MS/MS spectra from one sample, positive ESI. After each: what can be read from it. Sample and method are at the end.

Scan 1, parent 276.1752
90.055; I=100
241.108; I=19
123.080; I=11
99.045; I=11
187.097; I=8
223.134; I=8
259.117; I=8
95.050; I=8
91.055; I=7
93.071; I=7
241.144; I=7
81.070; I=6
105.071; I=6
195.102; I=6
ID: Ion formula probably C20H22N+. The call may need more than this one scan. Much of the strong signal is not assigned to this ion. Retention time: 2.1 min.

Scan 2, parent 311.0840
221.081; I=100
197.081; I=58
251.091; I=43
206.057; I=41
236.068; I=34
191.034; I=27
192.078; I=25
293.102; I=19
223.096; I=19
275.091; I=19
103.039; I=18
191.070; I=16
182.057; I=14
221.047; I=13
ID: Probably not a sample metabolite as such: calcium adduct ion, CaC16H17NO3+. This scan alone may not settle the call. Confidence 0.72. Retention time: 2.1 min.

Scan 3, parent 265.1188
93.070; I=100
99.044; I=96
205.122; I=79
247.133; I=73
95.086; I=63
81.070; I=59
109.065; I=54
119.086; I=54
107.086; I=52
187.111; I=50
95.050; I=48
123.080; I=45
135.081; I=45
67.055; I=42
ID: Likely Phenylacetylglutamine, NC(=O)CCC(NC(=O)Cc1ccccc1)C(=O)O (C13H16N2O4, [M+H]+). Class: Carboxylic acids and derivatives. This scan alone may not settle the call. Confidence 0.74. Retention time: 2.2 min.
Peaks: 135.081: C9H11O+ (C4H6N2O3 lost); 123.080: C8H11O+ (C5H6N2O3 lost); 119.086: C9H11+ (C4H6N2O4 lost); 109.065: C7H9O+ (C6H8N2O3 lost); 107.086: C8H11+ (C5H6N2O4 lost); 99.044: C5H7O2+ (C8H10N2O2 lost); 95.086: C7H11+ (C6H6N2O4 lost); 95.050: C6H7O+ (C7H10N2O3 lost); 93.070: C7H9+ (piece *Cc1ccccc1); 81.070: C6H9+ (C7H8N2O4 lost); 67.055: C5H7+ (C8H10N2O4 lost)
Candidates for C13H16N2O4 [M+H]+, with the chance of each: Phenylacetylglutamine, NC(=O)CCC(NC(=O)Cc1ccccc1)C(=O)O, p=0.74; (2-phenylacetyl) (2S)-2,5-diamino-5-oxopentanoate, NC(=O)CCC(N)C(=O)OC(=O)Cc1ccccc1, p=0.03; other, p=0.23

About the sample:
Source given for the study: chemicals
Mass spectrometer: Q Exactive Plus
Study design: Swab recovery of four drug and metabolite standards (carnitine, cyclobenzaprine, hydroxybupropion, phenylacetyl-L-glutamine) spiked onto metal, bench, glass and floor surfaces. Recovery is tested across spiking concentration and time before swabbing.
Dose: 1 uM
Time: 45 min
Setting: Bench surface
Material: carnitine
Project: Swabbing Project Massive Documents data
